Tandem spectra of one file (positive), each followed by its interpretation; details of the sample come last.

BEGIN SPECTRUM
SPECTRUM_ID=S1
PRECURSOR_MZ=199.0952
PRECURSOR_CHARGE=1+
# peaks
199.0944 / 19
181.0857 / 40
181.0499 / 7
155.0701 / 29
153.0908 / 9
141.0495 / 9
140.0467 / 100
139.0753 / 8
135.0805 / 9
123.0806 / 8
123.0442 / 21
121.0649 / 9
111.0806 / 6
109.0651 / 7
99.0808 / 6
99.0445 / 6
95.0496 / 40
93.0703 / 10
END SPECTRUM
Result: Precursor loses H2O to 181.0857. Low-mass fragments fit 155.0701 C8H11O3+, 123.0442 C7H7O2+, 121.0649 C8H9O+, 111.0806 C7H11O+, 109.0651 C7H9O+, 99.0808 C6H11O+, 99.0445 C5H7O2+, 95.0496 C6H7O+, 93.0703 C7H9+. Observed at 1.1 min.

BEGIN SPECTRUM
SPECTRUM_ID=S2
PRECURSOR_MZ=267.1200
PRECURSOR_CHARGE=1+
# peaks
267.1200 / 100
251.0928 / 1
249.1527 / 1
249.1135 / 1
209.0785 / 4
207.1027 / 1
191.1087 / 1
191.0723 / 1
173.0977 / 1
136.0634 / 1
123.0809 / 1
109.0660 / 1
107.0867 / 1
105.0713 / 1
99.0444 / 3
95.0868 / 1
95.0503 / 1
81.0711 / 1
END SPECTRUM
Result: Best ion formula, uncertain: C12H20NaO5+. A better scan would help confirm this. Observed at 1.1 min.

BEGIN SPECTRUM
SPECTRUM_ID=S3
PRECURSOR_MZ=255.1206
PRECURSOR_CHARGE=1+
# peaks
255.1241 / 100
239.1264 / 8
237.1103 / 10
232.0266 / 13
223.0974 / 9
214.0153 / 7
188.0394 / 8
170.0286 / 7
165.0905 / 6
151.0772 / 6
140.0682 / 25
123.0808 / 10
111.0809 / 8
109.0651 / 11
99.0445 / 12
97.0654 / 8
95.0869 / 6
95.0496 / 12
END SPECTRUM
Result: Precursor loses H2O to 237.1103. Low-mass fragments fit 111.0809 C7H11O+, 99.0445 C5H7O2+, 97.0654 C6H9O+. Observed at 1.1 min.

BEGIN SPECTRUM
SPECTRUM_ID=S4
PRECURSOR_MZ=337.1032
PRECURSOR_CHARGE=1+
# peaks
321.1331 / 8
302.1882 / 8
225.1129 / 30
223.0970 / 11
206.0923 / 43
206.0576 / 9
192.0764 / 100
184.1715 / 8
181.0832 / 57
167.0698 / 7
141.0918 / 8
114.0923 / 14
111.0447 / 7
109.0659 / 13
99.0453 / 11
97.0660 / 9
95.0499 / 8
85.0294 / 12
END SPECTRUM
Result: Low-mass fragments fit 111.0447 C6H7O2+. Observed at 1.1 min.

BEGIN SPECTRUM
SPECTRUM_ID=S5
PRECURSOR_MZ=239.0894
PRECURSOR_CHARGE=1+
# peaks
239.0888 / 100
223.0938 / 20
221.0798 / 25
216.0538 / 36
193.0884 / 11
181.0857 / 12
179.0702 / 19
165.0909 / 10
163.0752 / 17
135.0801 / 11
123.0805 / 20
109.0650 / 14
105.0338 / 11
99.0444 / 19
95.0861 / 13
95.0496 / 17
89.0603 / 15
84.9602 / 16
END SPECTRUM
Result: Best ion formula, uncertain: C10H16NaO5+. A better scan would help confirm this. Observed at 1.1 min.

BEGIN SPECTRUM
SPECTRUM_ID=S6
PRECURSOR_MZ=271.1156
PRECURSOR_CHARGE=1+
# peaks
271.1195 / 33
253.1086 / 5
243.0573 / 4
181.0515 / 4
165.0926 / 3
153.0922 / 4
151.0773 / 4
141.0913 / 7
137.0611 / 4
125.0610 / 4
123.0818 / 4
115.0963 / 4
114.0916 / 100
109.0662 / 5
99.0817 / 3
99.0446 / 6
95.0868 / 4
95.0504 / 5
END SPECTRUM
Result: Best ion formula, uncertain: C11H20NaO6+. This ion alone may not settle the call. Much of the strong signal is not assigned to this ion. Observed at 1.1 min.

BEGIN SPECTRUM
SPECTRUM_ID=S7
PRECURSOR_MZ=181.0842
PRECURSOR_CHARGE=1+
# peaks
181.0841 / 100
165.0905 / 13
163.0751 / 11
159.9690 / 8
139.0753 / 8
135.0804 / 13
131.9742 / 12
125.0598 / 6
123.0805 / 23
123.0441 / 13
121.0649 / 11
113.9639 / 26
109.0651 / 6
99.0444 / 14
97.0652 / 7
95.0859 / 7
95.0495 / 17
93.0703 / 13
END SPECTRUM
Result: Best ion formula, uncertain: C8H14NaO3+. This spectrum alone may not be enough to confirm it. Estimated probability 0.69. Observed at 1.1 min.
Peak assignments: 181.0841 = C8H14NaO3+ precursor | 139.0753 = C8H11O2+ (loss of H3NaO) | 125.0598 = C7H9O2+ (loss of CH5NaO) | 121.0649 = C8H9O+ (loss of H5NaO2) | 109.0651 = C7H9O+ (loss of CH5NaO2) | 99.0444 = C5H7O2+ (loss of C3H7NaO) | 97.0652 = C6H9O+ (loss of C2H5NaO2) | 95.0859 = C7H11+ (loss of CH3NaO3) | 95.0495 = C6H7O+ (loss of C2H7NaO2) | 93.0703 = C7H9+ (loss of CH5NaO3)

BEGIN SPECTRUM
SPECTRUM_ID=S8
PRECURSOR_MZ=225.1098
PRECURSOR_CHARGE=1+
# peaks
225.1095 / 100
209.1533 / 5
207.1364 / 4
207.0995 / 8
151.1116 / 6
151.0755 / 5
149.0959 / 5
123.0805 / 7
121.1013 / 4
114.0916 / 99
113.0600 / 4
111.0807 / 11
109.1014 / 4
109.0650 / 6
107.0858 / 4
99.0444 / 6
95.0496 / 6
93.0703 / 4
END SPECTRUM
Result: Best ion formula, uncertain: C10H18NaO4+. Observed at 1.1 min.

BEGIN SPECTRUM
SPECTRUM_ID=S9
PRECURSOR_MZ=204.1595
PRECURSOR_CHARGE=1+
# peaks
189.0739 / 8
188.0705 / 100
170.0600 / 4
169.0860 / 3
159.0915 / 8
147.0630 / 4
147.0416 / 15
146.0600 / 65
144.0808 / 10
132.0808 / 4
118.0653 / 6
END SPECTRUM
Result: Best ion formula, uncertain: C10H22NO3+. A better scan would help confirm this. Much of the strong signal is not assigned to this ion. Observed at 1.2 min.

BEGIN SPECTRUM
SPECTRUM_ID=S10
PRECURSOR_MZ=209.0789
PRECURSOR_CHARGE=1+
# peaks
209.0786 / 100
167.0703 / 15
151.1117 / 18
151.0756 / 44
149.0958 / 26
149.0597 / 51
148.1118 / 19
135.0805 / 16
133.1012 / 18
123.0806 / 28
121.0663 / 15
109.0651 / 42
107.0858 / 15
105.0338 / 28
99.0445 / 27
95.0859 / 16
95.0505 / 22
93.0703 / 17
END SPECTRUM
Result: Ion C9H14NaO4+, likely [M+Na]+ of C9H14O4; structure open. A better scan would help confirm this. Estimated probability 0.70. Observed at 1.2 min.
Peak assignments: 209.0786 = C9H14NaO4+ precursor | 167.0703 = C9H11O3+ (loss of H3NaO) | 151.0756 = C9H11O2+ (loss of H3NaO2) | 149.0597 = C9H9O2+ (loss of H5NaO2) | 109.0651 = C7H9O+ | 107.0858 = C8H11+ | 105.0338 = C7H5O+ | 99.0445 = C5H7O2+ | 95.0859 = C7H11+ | 93.0703 = C7H9+

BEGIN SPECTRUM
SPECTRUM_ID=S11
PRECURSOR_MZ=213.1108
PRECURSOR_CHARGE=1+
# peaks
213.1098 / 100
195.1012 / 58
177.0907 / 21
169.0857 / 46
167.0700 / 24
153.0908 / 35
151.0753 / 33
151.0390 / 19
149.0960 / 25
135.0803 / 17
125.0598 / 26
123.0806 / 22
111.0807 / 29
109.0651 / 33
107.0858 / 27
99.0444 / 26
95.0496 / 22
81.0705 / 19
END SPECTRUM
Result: Precursor loses H2O to 195.1012, 2 H2O to 177.0907, C2H6O to 167.0700. Low-mass fragments fit 125.0598 C7H9O2+, 111.0807 C7H11O+, 109.0651 C7H9O+, 107.0858 C8H11+, 99.0444 C5H7O2+, 95.0496 C6H7O+, 81.0705 C6H9+. Observed at 1.2 min.

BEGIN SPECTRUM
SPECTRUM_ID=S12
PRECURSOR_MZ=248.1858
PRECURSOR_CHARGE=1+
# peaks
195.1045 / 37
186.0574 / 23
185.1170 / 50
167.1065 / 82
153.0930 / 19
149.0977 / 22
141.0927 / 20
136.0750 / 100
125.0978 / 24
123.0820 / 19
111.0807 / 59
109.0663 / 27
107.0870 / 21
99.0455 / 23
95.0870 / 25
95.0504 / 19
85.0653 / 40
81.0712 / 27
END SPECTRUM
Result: Best ion formula, uncertain: C12H26NO4+. Observed at 1.2 min.

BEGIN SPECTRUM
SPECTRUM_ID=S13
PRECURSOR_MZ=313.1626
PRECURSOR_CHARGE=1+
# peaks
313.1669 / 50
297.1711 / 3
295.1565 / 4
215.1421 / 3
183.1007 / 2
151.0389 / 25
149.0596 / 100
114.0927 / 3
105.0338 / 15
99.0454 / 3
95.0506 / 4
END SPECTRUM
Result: Ion C17H21N4O2+, likely [M+H]+ of C17H20N4O2; structure open. Estimated probability 0.72. Observed at 1.2 min.
Peak assignments: 313.1669 = C17H21N4O2+ precursor | 295.1565 = C17H19N4O+ (loss of H2O) | 149.0596 = C9H9O2+ | 105.0338 = C7H5O+

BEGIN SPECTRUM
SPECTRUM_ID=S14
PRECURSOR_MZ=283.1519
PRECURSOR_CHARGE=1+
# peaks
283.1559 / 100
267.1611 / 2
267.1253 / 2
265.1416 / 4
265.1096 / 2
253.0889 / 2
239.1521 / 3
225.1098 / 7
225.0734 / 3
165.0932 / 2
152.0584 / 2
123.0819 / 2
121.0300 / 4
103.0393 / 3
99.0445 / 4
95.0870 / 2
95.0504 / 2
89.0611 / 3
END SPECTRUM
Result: Precursor loses H2O to 265.1416. Low-mass fragments fit 103.0393 C4H7O3+, 99.0445 C5H7O2+. Observed at 1.2 min.

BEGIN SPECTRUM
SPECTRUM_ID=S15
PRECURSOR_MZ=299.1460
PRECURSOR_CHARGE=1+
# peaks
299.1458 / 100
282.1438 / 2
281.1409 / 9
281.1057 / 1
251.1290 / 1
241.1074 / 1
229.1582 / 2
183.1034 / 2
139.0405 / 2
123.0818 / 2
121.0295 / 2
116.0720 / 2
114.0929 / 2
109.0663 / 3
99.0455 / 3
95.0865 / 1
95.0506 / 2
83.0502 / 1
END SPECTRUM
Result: Best ion formula, uncertain: C11H19N6O4+. A better scan would help confirm this. Observed at 1.2 min.

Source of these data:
Listed for the study as a whole: Homo sapiens, environmental samples
Acquired on: Orbitrap (Q-Exactive)
Study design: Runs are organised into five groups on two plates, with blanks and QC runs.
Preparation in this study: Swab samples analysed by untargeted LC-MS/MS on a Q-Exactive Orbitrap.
Sample: material: swab
